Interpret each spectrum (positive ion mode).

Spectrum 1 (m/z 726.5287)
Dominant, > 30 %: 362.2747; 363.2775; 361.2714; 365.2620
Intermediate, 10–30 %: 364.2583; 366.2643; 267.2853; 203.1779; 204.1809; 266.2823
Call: Best ion formula, uncertain: C41H75NO7P+. The selected precursor is its M+2 isotope peak. Elutes at 54.9 min.

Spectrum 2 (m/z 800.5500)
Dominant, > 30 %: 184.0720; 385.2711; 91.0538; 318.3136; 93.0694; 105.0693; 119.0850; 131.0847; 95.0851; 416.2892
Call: Best ion formula, uncertain: C47H79NO7P+. (p = 0.80). Elutes at 55.4 min.
Peaks:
- 91.0538: C7H7+
- 93.0694: C7H9+
- 95.0851: C7H11+
- 105.0693: C8H9+
- 119.0850: C9H11+
- 131.0847: C10H11+
- 184.0720: C5H15NO4P+
- 318.3136: C22H40N+
- 385.2711: C25H37O3+
- 416.2892: C22H43NO4P+

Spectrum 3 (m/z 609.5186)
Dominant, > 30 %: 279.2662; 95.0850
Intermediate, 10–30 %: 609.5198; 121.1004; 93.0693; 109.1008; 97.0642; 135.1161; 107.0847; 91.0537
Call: Ranked ion formulas (unconfirmed): C41H69O3+ 0.80. If right, neutral C41H68O3, [M+H]+. Under C41H69O3+: assigned ions: 279.2662 C19H35O+, 135.1161 C10H15+, 121.1004 C9H13+, 109.1008 C8H13+, 107.0847 C8H11+, 97.0642 C6H9O+, 95.0850 C7H11+, 93.0693 C7H9+, 91.0537 C7H7+. Elutes at 55.2 min.

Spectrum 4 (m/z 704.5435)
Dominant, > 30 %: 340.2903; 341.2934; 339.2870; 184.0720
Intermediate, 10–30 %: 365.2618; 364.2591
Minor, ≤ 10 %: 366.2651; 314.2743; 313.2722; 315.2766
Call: Best ion formula, uncertain: C39H77NO7P+. The selected precursor is its M+2 isotope peak. (p = 0.52). Elutes at 57.4 min.

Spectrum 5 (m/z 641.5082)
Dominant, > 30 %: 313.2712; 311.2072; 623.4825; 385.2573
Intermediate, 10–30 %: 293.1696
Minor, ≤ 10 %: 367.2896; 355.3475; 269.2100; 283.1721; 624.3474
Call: Ion formula C41H69O5+; adduct and structure open. A better scan would help confirm this. Some main peaks are unassigned, so the spectrum may be mixed. Elutes at 57.8 min.

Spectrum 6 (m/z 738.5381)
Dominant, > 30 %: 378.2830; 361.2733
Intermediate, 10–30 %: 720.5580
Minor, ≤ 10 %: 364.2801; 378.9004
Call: Best ion formula, uncertain: C42H77NO7P+. Elutes at 56.1 min.

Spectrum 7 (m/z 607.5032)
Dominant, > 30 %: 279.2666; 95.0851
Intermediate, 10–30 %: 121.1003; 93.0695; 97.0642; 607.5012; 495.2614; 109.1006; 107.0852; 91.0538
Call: Best ion formula, uncertain: C41H67O3+. Elutes at 54.3 min.
Peaks:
- 91.0538: C7H7+
- 93.0695: C7H9+
- 95.0851: C7H11+
- 97.0642: C6H9O+
- 107.0852: C8H11+
- 109.1006: C8H13+
- 121.1003: C9H13+
- 279.2666: C19H35O+
- 607.5012: C41H67O3+ (precursor)

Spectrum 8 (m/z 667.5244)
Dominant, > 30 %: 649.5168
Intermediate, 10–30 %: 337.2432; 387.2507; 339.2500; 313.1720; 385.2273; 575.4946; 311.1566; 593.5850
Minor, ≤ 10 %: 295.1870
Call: Likely formula C43H70O5 ([M+H]+, ion C43H71O5+). (p = 0.71). Elutes at 56.8 min.
Peaks:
- 339.2500: C20H35O4+
- 387.2507: C24H35O4+
- 649.5168: C43H69O4+ (loss of H2O)

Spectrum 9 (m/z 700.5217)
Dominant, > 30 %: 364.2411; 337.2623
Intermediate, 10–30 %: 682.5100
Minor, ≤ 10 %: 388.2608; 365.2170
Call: Ion formula C39H75NO7P+; adduct and structure open. A better scan would help confirm this. Elutes at 55.2 min.

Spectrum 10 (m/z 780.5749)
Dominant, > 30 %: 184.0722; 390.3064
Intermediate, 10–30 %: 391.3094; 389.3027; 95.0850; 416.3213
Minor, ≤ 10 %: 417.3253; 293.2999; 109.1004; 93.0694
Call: By mass alone: 109.1004 C8H13+, 95.0850 C7H11+, 93.0694 C7H9+. Elutes at 57.6 min.

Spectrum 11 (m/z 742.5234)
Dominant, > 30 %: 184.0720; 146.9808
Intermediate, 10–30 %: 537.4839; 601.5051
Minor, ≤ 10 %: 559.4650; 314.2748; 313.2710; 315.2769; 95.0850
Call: Ion formula C41H75NO8P+; adduct and structure open. Likely class: Glycerophospholipids. The selected precursor is its M+2 isotope peak. (p = 0.90). Elutes at 52.9 min.

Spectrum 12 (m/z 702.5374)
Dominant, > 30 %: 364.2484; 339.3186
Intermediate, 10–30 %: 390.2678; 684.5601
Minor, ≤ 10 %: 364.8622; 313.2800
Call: Best ion formula, uncertain: C39H77NO7P+. A better scan would help confirm this. Elutes at 57.3 min.

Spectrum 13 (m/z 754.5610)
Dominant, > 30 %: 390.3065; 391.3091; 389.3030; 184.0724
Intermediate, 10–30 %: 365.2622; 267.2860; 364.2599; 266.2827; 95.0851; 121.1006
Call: By mass alone: 121.1006 C9H13+, 95.0851 C7H11+. Elutes at 57.0 min.

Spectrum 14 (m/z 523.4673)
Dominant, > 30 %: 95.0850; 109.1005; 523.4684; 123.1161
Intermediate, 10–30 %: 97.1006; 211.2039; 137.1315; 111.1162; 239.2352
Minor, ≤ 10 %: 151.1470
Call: Best ion formula, uncertain: C33H63O4+. Elutes at 57.4 min.
Peaks:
- 95.0850: C7H11+
- 97.1006: C7H13+
- 109.1005: C8H13+
- 111.1162: C8H15+
- 123.1161: C9H15+
- 137.1315: C10H17+
- 151.1470: C11H19+
- 211.2039: C14H27O+
- 239.2352: C16H31O+
- 523.4684: C33H63O4+ (precursor)

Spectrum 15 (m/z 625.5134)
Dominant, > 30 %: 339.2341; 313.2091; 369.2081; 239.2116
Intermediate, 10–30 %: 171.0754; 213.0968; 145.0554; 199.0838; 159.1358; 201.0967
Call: Ion formula C41H69O4+; adduct and structure open. A better scan would help confirm this. Some main peaks are unassigned, so the spectrum may be mixed. Elutes at 53.4 min.

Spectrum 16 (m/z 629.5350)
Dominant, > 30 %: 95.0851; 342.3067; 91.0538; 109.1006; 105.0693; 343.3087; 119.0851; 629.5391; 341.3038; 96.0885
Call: Best ion formula, uncertain: C41H71O4+. Elutes at 56.5 min.

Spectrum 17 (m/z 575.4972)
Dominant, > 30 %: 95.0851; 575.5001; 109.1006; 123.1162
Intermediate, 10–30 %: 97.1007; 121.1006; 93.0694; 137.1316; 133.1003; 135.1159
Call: Best ion formula, uncertain: C37H67O4+. (p = 0.56). Elutes at 53.3 min.
Peaks:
- 93.0694: C7H9+
- 95.0851: C7H11+
- 97.1007: C7H13+
- 109.1006: C8H13+
- 121.1006: C9H13+
- 123.1162: C9H15+
- 133.1003: C10H13+
- 135.1159: C10H15+
- 137.1316: C10H17+
- 575.5001: C37H67O4+ (precursor)

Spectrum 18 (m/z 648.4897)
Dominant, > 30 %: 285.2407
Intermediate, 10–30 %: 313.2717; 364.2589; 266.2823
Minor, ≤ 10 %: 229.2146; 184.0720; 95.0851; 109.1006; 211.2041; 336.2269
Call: Tentatively the lipid PE O-30:1 (C35H70NO7P, [M+H]+). (p = 0.62). Elutes at 54.0 min.
Peaks:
- 95.0851: C7H11+
- 109.1006: C8H13+
- 184.0720: C5H15NO4P+
- 211.2041: C14H27O+
- 229.2146: C14H29O2+
- 266.2823: C18H36N+
- 285.2407: C17H33O3+
- 313.2717: C19H37O3+
- 364.2589: C18H39NO4P+

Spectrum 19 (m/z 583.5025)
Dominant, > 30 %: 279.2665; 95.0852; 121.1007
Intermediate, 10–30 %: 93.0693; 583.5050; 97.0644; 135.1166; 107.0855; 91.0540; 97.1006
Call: Best ion formula, uncertain: C39H67O3+. (p = 0.51). Elutes at 55.0 min.
Peaks:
- 91.0540: C7H7+
- 93.0693: C7H9+
- 95.0852: C7H11+
- 97.0644: C6H9O+
- 97.1006: C7H13+
- 107.0855: C8H11+
- 121.1007: C9H13+
- 135.1166: C10H15+
- 279.2665: C19H35O+
- 583.5050: C39H67O3+ (precursor)

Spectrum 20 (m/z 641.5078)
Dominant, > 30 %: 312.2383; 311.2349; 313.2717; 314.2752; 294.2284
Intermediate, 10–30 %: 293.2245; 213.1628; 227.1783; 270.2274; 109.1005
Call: Best ion formula, uncertain: C41H69O5+. (p = 0.85). Elutes at 57.6 min.
Peaks:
- 109.1005: C8H13+
- 213.1628: C16H21+
- 227.1783: C17H23+
- 293.2245: C22H29+
- 311.2349: C22H31O+
- 313.2717: C19H37O3+

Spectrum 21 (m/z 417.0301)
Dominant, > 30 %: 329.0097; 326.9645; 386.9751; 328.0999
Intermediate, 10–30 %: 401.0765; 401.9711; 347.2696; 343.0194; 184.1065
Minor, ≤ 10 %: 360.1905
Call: Likely inorganic or metal-containing ion. A better scan would help confirm this. (p = 0.78). Elutes at 54.6 min.

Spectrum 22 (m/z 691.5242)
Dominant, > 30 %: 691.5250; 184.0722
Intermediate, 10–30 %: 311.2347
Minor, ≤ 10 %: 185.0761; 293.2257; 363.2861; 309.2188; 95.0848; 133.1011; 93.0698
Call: Ranked ion formulas (unconfirmed): C45H71O5+ 0.53. If right, neutral C45H70O5, [M+H]+. Under C45H71O5+: peaks explained: 363.2861 C23H39O3+, 311.2347 C22H31O+, 309.2188 C22H29O+, 293.2257 C22H29+, 133.1011 C10H13+, 95.0848 C7H11+, 93.0698 C7H9+. Elutes at 56.9 min.

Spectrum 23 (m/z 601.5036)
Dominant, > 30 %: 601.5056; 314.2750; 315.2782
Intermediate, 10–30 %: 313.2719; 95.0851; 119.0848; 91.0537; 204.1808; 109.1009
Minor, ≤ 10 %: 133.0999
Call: By mass alone: 133.0999 C10H13+, 119.0848 C9H11+, 109.1009 C8H13+, 95.0851 C7H11+, 91.0537 C7H7+. Elutes at 53.1 min.

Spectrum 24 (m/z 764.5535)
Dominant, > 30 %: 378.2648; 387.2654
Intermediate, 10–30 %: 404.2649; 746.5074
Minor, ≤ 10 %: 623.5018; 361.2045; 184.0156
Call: Ion formula C44H79NO7P+; adduct and structure open. Likely class: Glycerophospholipids. A better scan would help confirm this. (p = 0.97). Elutes at 56.8 min.
Peaks:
- 623.5018: C41H67O4+ (loss of C3H12NO3P)

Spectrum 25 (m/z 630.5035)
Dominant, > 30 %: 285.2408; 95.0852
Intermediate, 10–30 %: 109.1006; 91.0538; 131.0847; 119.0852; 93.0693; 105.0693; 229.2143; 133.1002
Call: Best ion formula, uncertain: C39H68NO5+. Elutes at 54.7 min.
Peaks:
- 91.0538: C7H7+
- 93.0693: C7H9+
- 95.0852: C7H11+
- 105.0693: C8H9+
- 109.1006: C8H13+
- 119.0852: C9H11+
- 131.0847: C10H11+
- 133.1002: C10H13+
- 229.2143: C14H29O2+
- 285.2408: C17H33O3+

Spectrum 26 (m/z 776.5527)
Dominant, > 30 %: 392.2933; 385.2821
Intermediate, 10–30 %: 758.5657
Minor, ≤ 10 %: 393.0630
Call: Ion formula C45H79NO7P+; adduct and structure open. Likely class: Glycerophospholipids. A better scan would help confirm this. (p = 0.98). Elutes at 57.3 min.
Peaks:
- 392.2933: C27H38NO+

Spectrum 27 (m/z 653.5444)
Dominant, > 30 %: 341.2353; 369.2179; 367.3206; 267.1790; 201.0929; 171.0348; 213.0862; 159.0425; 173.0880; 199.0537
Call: Ion formula C43H73O4+; adduct and structure open. A better scan would help confirm this. Some main peaks are unassigned, so the spectrum may be mixed. Elutes at 56.6 min.

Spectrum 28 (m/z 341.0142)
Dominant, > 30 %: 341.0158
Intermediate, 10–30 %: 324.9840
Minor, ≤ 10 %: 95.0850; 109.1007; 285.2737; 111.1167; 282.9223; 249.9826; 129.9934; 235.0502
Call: Ranked ion formulas (unconfirmed): C16H15Cl2O2S+ 0.15. By mass alone: 111.1167 C8H15+, 109.1007 C8H13+, 95.0850 C7H11+. Elutes at 54.6 min.

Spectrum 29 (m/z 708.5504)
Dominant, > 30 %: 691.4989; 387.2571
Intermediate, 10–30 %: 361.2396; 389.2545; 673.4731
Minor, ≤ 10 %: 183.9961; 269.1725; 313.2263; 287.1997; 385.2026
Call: Ion formula C45H74NO5+; adduct and structure open. A better scan would help confirm this. Some main peaks are unassigned, so the spectrum may be mixed. Elutes at 56.5 min.

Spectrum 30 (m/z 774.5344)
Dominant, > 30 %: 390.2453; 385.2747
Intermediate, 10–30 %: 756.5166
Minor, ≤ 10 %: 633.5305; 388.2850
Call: Best ion formula, uncertain: C45H77NO7P+. Elutes at 54.5 min.

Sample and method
Organism: Mus musculus
Strain: C57BL/6J
Material: lung
Method: LC-MS/MS lipidomics, HSS T3 column, Velos Orbitrap, positive mode
Dataset: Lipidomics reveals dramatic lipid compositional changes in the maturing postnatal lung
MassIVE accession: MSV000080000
